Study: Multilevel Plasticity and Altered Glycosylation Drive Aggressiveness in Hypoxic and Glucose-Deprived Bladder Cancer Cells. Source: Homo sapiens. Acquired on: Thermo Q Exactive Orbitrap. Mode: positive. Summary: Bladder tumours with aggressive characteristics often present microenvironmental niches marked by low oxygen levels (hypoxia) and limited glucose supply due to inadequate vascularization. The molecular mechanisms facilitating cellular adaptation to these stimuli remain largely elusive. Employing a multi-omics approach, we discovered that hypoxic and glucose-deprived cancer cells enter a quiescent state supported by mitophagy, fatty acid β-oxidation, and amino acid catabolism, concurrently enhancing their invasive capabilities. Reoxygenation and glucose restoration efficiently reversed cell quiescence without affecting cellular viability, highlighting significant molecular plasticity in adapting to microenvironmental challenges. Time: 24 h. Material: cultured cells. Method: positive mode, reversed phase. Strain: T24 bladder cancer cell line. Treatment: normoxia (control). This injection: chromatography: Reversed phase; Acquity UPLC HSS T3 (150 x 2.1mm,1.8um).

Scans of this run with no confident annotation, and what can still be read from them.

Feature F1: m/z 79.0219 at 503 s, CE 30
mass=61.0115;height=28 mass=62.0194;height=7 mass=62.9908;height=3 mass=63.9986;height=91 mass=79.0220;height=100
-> Ion formula probably C2H7OS+.
Possible structures for C2H6OS [M+H]+ (probability): Dimethyl sulfoxide, C[S+](C)[O-], p=0.41; 2-Mercaptoethanol, OCCS, p=0.04; other, p=0.55
Assigned peaks: 79.0220: C2H7OS+ (precursor); 61.0115: C2H5S+

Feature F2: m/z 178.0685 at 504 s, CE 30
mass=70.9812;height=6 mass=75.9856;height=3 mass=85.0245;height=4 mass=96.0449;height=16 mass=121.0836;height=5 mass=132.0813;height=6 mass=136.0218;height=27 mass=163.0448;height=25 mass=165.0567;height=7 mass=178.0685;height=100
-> Ion formula C10H12NS+; adduct and structure open. A better scan would help confirm this.
Assigned peaks: 178.0685: C10H12NS+ (precursor); 163.0448: C9H9NS+•; 136.0218: C7H6NS+; 132.0813: C9H10N+

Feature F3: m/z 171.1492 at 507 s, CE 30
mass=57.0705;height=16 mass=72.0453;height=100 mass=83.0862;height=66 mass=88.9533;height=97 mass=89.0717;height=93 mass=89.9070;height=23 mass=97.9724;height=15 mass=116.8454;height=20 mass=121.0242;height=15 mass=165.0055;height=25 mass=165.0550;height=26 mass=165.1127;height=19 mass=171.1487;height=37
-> Ion C9H19N2O+, likely [M+H]+ of C9H18N2O; structure open.
Possible structures for C9H18N2O [M+H]+ (probability): 3-Cyclohexyl-1,1-dimethylurea, CN(C)C(=O)NC1CCCCC1, p=0.30; other, p=0.70
Assigned peaks: 171.1487: C9H19N2O+ (precursor); 89.0717: C3H9N2O+; 83.0862: C6H11+; 72.0453: C3H6NO+; 57.0705: C4H9+

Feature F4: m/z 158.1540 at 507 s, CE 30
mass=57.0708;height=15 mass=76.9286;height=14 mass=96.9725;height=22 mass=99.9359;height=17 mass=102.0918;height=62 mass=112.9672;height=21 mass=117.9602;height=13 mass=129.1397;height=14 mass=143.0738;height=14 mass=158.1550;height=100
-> Ion formula probably C9H20NO+. The spectrum may be mixed.

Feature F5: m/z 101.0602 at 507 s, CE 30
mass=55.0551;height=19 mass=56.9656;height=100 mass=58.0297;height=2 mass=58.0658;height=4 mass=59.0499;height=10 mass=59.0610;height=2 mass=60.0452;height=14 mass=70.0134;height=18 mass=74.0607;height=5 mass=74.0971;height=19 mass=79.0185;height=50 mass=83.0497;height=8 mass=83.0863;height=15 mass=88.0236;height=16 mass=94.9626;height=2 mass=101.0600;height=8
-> Ion C5H9O2+, likely [M+H]+ of C5H8O2; structure open. Some main peaks are unassigned, so the spectrum may be mixed.

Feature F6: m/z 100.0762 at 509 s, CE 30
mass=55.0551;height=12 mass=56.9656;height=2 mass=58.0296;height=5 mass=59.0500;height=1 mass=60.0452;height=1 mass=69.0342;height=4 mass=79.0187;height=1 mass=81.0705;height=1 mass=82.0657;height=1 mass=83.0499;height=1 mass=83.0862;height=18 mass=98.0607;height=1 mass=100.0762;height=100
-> Ion formula probably C5H10NO+. The spectrum may be mixed.
Assigned peaks: 100.0762: C5H10NO+ (precursor); 83.0499: C5H7O+; 82.0657: C5H8N+; 69.0342: C4H5O+; 60.0452: C2H6NO+; 59.0500: C3H7O+; 58.0296: C2H4NO+; 55.0551: C4H7+

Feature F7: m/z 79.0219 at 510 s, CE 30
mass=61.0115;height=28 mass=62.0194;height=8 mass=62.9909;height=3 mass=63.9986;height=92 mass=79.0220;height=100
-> Ion formula probably C2H7OS+.
Possible structures for C2H6OS [M+H]+ (probability): Dimethyl sulfoxide, C[S+](C)[O-], p=0.41; 2-Mercaptoethanol, OCCS, p=0.04; other, p=0.55
Assigned peaks: 79.0220: C2H7OS+ (precursor); 61.0115: C2H5S+

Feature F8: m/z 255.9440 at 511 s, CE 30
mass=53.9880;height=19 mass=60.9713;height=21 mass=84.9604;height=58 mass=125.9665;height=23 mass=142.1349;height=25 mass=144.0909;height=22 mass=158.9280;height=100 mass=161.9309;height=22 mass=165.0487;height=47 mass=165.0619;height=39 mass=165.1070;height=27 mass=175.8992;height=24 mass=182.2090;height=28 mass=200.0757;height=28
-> Reads as inorganic or metal-containing ion. A better scan would help confirm this.

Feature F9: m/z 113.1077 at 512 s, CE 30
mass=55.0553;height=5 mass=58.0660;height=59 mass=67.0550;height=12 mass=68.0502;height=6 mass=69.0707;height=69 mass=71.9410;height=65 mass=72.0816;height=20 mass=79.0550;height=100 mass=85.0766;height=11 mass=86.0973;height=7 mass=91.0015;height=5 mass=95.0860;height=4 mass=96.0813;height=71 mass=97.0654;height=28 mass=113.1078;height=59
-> Ion formula probably C6H13N2+. The call may need more than this one scan. The spectrum may be mixed.
Assigned peaks: 113.1078: C6H13N2+ (precursor); 96.0813: C6H10N+; 86.0973: C5H12N+; 85.0766: C4H9N2+; 72.0816: C4H10N+; 69.0707: C5H9+; 68.0502: C4H6N+; 67.0550: C5H7+; 58.0660: C3H8N+; 55.0553: C4H7+

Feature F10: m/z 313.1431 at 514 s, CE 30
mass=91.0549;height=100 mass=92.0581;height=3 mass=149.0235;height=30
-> [M+H]+ of C19H20O4; probably Benzyl butyl phthalate, CCCCOC(=O)c1ccccc1C(=O)OCc1ccccc1 or a near isomer. Class: Benzene and substituted derivatives.
Possible structures for C19H20O4 [M+H]+ (probability): Benzyl butyl phthalate, CCCCOC(=O)c1ccccc1C(=O)OCc1ccccc1, p=0.86; other, p=0.14
Assigned peaks: 149.0235: C8H5O3+; 91.0549: C7H7+

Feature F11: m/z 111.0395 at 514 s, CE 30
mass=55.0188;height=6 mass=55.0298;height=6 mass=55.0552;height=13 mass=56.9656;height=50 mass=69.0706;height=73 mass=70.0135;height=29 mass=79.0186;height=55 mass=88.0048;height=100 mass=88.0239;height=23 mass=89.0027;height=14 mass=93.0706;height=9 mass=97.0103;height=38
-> Not annotated. The spectrum may be mixed.

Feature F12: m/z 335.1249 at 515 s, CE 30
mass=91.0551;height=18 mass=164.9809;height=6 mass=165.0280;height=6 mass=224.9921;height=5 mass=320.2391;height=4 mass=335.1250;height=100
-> Ion formula probably C19H20NaO4+.

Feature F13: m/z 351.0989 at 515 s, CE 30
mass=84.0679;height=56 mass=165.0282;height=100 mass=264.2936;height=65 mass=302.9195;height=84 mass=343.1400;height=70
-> Ion formula C19H20KO4+; adduct and structure open. This ion alone may not settle the call. Some main peaks are unassigned, so the spectrum may be mixed.

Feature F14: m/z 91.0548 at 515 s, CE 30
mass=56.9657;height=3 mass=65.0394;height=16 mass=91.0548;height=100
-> Ion formula probably C7H7+. The spectrum may be mixed.
Assigned peaks: 91.0548: C7H7+ (precursor); 65.0394: C5H5+

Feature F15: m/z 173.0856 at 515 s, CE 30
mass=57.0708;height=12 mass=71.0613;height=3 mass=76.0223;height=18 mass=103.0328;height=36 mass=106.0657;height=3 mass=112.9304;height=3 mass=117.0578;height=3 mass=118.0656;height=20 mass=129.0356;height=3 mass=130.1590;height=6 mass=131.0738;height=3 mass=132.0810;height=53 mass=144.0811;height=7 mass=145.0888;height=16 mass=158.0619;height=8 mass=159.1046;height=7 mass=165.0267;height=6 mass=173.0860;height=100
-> Ion formula probably C6H13N4S+.

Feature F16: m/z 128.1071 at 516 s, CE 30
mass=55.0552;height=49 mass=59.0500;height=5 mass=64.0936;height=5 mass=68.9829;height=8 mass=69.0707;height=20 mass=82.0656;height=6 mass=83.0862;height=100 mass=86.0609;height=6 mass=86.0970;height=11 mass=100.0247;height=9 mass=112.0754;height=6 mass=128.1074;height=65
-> [M+H]+ of C7H13NO; best candidate, uncertain: N-Cyclohexylformamide, O=CNC1CCCCC1.
Possible structures for C7H13NO [M+H]+ (probability): N-Cyclohexylformamide, O=CNC1CCCCC1, p=0.54; Cyclohexanecarboxamide, NC(=O)C1CCCCC1, p=0.04; other, p=0.42
Assigned peaks: 128.1074: C7H14NO+ (precursor); 112.0754: C6H10NO+; 86.0970: C5H12N+; 86.0609: C4H8NO+; 83.0862: C6H11+; 82.0656: C5H8N+; 69.0707: C5H9+; 59.0500: C3H7O+; 55.0552: C4H7+

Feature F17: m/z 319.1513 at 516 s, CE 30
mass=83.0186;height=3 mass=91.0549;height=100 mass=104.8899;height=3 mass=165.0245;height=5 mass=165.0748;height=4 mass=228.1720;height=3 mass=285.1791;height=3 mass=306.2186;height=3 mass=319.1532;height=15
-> Fragments with one fitting formula: 91.0549 C7H7+. Often a marker: 91.0549 (benzyl or tropylium); isomers are possible.

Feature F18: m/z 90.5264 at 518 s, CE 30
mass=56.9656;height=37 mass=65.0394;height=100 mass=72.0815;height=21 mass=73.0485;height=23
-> No confident match or formula.

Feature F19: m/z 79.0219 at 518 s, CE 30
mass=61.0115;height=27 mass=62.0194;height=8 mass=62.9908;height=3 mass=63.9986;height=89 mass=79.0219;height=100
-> Ion formula probably C2H7OS+.
Possible structures for C2H6OS [M+H]+ (probability): Dimethyl sulfoxide, C[S+](C)[O-], p=0.41; 2-Mercaptoethanol, OCCS, p=0.04; other, p=0.55
Assigned peaks: 79.0219: C2H7OS+ (precursor); 61.0115: C2H5S+

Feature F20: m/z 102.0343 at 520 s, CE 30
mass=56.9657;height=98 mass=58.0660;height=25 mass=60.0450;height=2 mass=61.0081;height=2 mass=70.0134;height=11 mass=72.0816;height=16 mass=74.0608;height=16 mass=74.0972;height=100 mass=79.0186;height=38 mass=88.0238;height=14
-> Unknown. The spectrum may be mixed.

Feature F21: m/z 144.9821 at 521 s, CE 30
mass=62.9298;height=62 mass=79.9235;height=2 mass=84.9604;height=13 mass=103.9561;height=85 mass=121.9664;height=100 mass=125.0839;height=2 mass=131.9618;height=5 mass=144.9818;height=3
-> Reads as inorganic or metal-containing ion.

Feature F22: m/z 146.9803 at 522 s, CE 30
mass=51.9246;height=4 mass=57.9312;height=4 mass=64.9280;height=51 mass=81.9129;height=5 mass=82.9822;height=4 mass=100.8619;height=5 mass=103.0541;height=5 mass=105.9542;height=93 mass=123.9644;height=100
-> Reads as inorganic or metal-containing ion.

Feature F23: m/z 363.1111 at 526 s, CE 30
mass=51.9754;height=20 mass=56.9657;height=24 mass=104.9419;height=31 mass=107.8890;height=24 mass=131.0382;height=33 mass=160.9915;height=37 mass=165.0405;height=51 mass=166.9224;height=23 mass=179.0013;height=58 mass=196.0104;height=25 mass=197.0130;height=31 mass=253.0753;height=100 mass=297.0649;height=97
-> Ranked ion formulas (unconfirmed): C15H23O8S+ (57% of fragment height).

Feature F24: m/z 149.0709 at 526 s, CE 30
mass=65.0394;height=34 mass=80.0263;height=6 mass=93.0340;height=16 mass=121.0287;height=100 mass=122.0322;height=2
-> Ion formula probably C8H9N2O+. The spectrum may be mixed.

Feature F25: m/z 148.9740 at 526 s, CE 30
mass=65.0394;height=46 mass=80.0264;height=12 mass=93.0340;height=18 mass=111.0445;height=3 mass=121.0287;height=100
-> No confident match or formula. The spectrum may be mixed.
